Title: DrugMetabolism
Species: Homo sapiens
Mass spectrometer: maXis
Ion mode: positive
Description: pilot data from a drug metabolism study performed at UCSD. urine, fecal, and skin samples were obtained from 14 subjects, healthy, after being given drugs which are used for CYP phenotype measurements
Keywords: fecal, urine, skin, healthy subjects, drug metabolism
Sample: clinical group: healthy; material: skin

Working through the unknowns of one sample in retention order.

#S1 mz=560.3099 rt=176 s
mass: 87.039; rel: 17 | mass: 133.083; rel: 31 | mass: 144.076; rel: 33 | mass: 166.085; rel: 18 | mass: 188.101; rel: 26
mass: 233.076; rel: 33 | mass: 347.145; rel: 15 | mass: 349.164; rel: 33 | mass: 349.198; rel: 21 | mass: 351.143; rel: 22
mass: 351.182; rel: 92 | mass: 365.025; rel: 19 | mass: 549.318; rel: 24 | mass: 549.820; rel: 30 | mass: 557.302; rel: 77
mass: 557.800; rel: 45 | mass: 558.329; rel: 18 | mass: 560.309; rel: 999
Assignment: Tentative composition C27H46NO11+. A better scan would help confirm this.

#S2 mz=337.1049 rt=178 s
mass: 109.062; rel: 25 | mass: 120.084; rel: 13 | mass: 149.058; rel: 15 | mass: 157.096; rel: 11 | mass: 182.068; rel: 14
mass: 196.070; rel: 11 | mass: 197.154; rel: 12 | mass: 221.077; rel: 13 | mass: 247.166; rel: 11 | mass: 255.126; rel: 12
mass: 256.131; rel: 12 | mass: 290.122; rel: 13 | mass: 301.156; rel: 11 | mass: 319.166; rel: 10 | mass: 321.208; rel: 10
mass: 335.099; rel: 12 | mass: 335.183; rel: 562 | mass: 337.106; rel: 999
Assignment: Tentative composition C18H18NaO5+. This ion alone may not settle the call.

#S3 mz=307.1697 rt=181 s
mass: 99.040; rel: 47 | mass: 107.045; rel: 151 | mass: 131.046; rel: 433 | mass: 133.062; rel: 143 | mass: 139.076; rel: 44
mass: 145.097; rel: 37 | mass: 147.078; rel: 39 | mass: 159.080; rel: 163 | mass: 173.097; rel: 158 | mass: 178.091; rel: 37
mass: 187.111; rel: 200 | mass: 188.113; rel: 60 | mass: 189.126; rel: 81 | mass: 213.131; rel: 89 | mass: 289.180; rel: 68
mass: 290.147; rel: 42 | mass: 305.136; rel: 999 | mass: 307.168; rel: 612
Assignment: Composition C21H23O2+; not identified further. A better scan would help confirm this. Some main peaks are unassigned, so the spectrum may be mixed.

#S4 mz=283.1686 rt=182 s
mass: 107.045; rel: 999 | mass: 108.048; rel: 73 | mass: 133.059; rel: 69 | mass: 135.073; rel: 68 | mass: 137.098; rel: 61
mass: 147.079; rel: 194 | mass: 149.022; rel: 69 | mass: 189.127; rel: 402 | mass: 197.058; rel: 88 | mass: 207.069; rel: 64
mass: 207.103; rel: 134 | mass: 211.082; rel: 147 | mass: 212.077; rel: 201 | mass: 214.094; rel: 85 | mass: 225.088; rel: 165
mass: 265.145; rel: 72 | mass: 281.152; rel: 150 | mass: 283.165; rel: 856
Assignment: Tentative composition C19H23O2+. A better scan would help confirm this.

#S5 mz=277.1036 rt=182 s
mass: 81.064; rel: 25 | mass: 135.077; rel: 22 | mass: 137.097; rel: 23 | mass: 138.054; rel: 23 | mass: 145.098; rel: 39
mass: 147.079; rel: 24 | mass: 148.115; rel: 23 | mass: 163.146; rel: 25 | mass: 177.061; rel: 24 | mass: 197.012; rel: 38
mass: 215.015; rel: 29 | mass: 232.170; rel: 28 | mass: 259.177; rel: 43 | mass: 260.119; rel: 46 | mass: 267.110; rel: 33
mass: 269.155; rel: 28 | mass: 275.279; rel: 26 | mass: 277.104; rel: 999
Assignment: Composition C13H18NaO5+; not identified further. This ion alone may not settle the call.

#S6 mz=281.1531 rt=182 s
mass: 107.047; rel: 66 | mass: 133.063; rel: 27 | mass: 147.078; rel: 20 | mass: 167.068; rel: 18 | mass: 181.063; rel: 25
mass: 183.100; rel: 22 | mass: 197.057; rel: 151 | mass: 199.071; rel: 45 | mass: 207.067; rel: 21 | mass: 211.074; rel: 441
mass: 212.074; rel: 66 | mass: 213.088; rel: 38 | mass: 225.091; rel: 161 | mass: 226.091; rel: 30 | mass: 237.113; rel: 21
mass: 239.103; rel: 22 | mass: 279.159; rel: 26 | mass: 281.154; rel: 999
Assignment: Losses from the precursor: C4H8 to 225.091. Likely formula C19H20O2 ([M+H]+, ion C19H21O2+). A better scan would help confirm this. Estimated probability 0.72.
Ranked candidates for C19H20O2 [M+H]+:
  4-O-Methylhonokiol, C=CCc1ccc(O)c(-c2ccc(OC)c(CC=C)c2)c1 24%
  none of these 76%

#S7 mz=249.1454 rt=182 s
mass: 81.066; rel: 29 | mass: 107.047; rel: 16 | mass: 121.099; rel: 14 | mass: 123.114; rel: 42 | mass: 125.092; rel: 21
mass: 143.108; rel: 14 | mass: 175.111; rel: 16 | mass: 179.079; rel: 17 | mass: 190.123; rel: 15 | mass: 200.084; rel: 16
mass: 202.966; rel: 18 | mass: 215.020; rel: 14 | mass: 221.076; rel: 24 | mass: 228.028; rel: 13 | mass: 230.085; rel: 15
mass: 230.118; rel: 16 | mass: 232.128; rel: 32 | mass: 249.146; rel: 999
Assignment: Formula: undetermined. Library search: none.

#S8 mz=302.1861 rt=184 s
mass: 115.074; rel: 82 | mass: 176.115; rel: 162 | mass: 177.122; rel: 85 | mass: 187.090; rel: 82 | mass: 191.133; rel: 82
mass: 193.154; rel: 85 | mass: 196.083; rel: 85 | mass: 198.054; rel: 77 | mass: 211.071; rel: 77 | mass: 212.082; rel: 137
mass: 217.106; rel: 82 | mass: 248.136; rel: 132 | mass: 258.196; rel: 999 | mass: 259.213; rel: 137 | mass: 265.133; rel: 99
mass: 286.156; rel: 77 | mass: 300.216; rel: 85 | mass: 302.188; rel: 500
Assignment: Losses from the precursor: CO2 to 258.196. Tentative formulas, best first: C17H24N3O2+, score 0.13. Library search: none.
